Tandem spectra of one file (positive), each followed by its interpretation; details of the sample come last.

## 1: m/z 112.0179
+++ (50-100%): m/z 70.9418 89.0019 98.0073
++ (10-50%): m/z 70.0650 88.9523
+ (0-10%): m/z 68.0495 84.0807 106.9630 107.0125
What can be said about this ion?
Likely inorganic or metal-containing ion. A better scan would help confirm this. RT 13.2 min.

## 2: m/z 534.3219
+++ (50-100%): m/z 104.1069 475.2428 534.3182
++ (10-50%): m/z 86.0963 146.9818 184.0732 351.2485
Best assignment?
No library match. Formula: undetermined. Low-mass fragments fit 104.1069 C5H14NO+, 86.0963 C5H12N+. RT 13.4 min.

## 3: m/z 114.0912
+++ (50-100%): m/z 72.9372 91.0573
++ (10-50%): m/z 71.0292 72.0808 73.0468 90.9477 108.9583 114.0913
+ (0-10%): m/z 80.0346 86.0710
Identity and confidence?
Ion formula C6H12NO+; adduct and structure open. Another ion of the same compound would help confirm this. Much of the strong signal is not assigned to this ion. RT 13.0 min.

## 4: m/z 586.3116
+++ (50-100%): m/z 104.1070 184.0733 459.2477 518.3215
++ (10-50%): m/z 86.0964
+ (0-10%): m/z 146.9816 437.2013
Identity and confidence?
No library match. Formula candidates: C31H44N3O8+ 0.30. Low-mass fragments fit 104.1070 C5H14NO+, 86.0964 C5H12N+. RT 13.2 min.

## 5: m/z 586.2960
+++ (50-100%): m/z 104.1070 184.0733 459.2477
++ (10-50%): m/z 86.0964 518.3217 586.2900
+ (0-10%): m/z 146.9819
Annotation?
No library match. Formula: undetermined. Low-mass fragments fit 104.1070 C5H14NO+, 86.0964 C5H12N+. RT 13.3 min.

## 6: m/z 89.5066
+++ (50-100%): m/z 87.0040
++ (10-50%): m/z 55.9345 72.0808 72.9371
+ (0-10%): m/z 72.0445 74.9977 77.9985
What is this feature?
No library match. Formula: undetermined. RT 13.3 min.

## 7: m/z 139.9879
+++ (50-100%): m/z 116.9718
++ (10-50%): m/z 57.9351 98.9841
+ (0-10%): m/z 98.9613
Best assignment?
Likely inorganic or metal-containing ion. RT 13.4 min.

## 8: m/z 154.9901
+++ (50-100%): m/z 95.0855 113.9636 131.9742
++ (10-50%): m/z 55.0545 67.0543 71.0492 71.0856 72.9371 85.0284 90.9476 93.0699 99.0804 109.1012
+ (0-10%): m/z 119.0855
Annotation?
Likely iron adduct ion: FeC4H7N2O+. RT 13.1 min.

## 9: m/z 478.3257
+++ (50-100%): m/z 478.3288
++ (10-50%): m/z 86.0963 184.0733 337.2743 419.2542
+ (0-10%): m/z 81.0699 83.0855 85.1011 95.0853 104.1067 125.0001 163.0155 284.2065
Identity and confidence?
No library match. Formula: undetermined. Low-mass fragments fit 95.0853 C7H11+, 86.0963 C5H12N+, 83.0855 C6H11+, 81.0699 C6H9+. RT 13.4 min.

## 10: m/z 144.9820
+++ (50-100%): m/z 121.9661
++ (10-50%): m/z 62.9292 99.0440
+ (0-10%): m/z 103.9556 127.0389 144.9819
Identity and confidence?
Likely inorganic or metal-containing ion. RT 13.2 min.

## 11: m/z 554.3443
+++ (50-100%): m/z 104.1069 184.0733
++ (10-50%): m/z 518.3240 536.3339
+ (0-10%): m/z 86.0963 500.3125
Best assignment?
Tentatively the lipid PC 18:0;O (C26H52NO9P, [M+H]+). RT 13.0 min.
Fragment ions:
86.0963: C5H12N+
104.1069: C5H14NO+
184.0733: C5H15NO4P+
500.3125: C26H47NO6P+ (loss of 3 H2O)
518.3240: C26H49NO7P+ (loss of 2 H2O)
536.3339: C26H51NO8P+ (loss of H2O)

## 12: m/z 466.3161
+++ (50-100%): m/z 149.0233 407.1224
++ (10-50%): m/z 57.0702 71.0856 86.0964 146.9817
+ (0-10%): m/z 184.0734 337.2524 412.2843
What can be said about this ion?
Best ion formula, uncertain: C26H44NO6+. RT 13.3 min.
Fragment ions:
57.0702: C4H9+
71.0856: C5H11+
149.0233: C8H5O3+
337.2524: C24H33O+ (loss of C2H11NO5)
412.2843: C26H38NO3+ (loss of 3 H2O)

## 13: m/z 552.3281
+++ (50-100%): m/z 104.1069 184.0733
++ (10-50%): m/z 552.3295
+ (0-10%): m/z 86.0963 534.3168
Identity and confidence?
Tentatively the lipid LPC 18:2;O2 (C26H50NO9P, [M+H]+). RT 13.4 min.
Fragment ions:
86.0963: C5H12N+
104.1069: C5H14NO+
184.0733: C5H15NO4P+
552.3295: C26H51NO9P+ (precursor)

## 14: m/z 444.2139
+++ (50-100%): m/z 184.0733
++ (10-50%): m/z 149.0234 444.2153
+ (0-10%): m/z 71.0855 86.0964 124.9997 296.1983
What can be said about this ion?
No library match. Formula candidates: C21H35NO7P+ 0.77; C26H31NNaO4+ 0.13. If right, neutral C21H34NO7P, [M+H]+. Under C21H35NO7P+: fragment formulas: 296.1983 C13H31NO4P+, 184.0733 C5H15NO4P+, 149.0234 C8H5O3+, 124.9997 C2H6O4P+, 86.0964 C5H12N+, 71.0855 C5H11+. RT 13.2 min.

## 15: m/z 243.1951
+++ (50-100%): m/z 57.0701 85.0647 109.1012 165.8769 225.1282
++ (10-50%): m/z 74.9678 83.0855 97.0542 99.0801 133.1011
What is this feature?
Best ion formula, uncertain: C14H27O3+. RT 13.3 min.
Structure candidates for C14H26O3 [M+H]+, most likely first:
1-[3-(2,2-diethoxyethyl)-2,2-dimethylcyclobutyl]ethanone, CCOC(CC1CC(C(C)=O)C1(C)C)OCC (11%)
not listed (89%)
Fragment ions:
57.0701: C4H9+ (loss of C10H18O3)
83.0855: C6H11+ (loss of C8H16O3)
85.0647: C5H9O+ (loss of C9H18O2)
99.0801: C6H11O+ (loss of C8H16O2)
109.1012: C8H13+ (loss of C6H14O3)
133.1011: C10H13+ (loss of C4H14O3)

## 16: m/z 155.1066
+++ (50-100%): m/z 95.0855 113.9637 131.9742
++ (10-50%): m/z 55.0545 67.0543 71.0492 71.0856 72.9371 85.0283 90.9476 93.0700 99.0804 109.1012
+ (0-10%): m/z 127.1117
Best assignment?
Likely formula C9H14O2 ([M+H]+, ion C9H15O2+). Much of the strong signal is not assigned to this ion. RT 13.1 min.

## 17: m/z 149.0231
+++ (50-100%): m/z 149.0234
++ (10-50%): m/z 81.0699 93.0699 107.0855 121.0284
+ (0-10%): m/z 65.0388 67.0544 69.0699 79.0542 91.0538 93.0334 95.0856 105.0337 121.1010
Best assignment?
Ion formula C8H5O3+; adduct and structure open. A better scan would help confirm this. RT 13.2 min.

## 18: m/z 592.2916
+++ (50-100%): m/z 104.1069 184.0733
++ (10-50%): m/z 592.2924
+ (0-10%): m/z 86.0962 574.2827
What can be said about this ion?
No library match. Formula: undetermined. Low-mass fragments fit 104.1069 C5H14NO+, 86.0962 C5H12N+. RT 13.4 min.

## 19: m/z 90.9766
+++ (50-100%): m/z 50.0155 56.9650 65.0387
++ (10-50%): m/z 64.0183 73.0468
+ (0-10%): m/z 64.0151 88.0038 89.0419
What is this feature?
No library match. Formula: undetermined. RT 13.0 min.

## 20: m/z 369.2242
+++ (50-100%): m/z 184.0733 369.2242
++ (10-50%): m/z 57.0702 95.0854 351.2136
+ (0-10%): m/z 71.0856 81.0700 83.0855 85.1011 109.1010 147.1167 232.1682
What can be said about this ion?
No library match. Formula candidates: C18H34NaO6+ 0.20. Precursor loses H2O to 351.2136. Low-mass fragments fit 147.1167 C11H15+, 109.1010 C8H13+, 95.0854 C7H11+, 85.1011 C6H13+, 83.0855 C6H11+, 81.0700 C6H9+, 71.0856 C5H11+, 57.0702 C4H9+. RT 13.3 min.

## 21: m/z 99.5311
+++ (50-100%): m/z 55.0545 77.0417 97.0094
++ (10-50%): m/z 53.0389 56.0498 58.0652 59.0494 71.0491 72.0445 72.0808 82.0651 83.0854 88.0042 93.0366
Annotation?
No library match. Formula: undetermined. RT 13.0 min.

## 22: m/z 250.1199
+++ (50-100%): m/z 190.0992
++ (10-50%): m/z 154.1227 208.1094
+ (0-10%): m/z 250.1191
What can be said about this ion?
Best ion formula, uncertain: C11H21ClNO3+. Likely class: Carboxylic acids and derivatives. RT 13.0 min.
Fragment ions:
154.1227: C9H16NO+ (loss of C2H5ClO2)
190.0992: C9H17ClNO+ (loss of C2H4O2)
208.1094: C9H19ClNO2+ (loss of C2H2O)
250.1191: C11H21ClNO3+ (precursor)

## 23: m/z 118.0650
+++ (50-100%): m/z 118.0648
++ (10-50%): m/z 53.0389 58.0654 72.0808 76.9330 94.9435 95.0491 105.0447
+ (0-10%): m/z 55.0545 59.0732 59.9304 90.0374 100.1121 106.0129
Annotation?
Ion formula C8H8N+; adduct and structure open. RT 13.2 min.

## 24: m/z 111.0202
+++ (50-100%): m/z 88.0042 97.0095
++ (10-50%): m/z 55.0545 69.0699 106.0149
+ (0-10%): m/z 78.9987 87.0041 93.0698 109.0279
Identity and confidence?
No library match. Formula: undetermined. RT 13.2 min.

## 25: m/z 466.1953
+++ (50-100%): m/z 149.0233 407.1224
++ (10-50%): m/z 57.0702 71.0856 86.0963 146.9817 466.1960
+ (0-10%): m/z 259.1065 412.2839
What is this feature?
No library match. Formula candidates: C21H34NNaO7P+ 0.10. Precursor loses C3H9N to 407.1224. Low-mass fragments fit 86.0963 C5H12N+, 71.0856 C5H11+, 57.0702 C4H9+. RT 13.3 min.

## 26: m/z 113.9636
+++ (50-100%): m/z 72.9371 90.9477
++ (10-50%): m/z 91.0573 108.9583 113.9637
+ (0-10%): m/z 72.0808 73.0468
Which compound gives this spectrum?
Likely iron adduct ion: FeC2H4NO+. RT 13.2 min.

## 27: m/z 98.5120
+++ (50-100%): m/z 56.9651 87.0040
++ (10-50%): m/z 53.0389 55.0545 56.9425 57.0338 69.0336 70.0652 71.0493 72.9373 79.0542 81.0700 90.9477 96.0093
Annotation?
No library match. Formula: undetermined. RT 13.1 min.

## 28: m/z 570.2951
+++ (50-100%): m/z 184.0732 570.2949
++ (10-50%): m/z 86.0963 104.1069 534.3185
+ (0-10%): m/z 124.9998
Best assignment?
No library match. Formula: undetermined. Precursor loses HCl to 534.3185. Low-mass fragments fit 104.1069 C5H14NO+, 86.0963 C5H12N+. RT 13.4 min.

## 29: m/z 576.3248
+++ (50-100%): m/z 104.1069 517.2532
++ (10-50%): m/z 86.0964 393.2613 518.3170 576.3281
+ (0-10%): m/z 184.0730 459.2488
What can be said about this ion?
Likely formula C26H52NO9P ([M+Na]+, ion C26H52NNaO9P+). Likely class: Glycerophospholipids. RT 13.1 min.
Structure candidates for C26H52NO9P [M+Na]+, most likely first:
CC(=O)OC(COCCCCCCCCCCCCCCCC(=O)O)COP(=O)([O-])OCC[N+](C)(C)C (6%)
not listed (94%)
Fragment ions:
86.0964: C5H12N+
104.1069: C5H14NO+
393.2613: C21H38NaO5+ (loss of C5H14NO4P)
517.2532: C23H43NaO9P+ (loss of C3H9N)
576.3281: C26H52NNaO9P+ (precursor)

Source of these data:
Organism: Homo sapiens
This injection: material: serum (reference material SRM 909c); method: LC-MS/MS positive, data-dependent MS2 setting IE0
Dataset: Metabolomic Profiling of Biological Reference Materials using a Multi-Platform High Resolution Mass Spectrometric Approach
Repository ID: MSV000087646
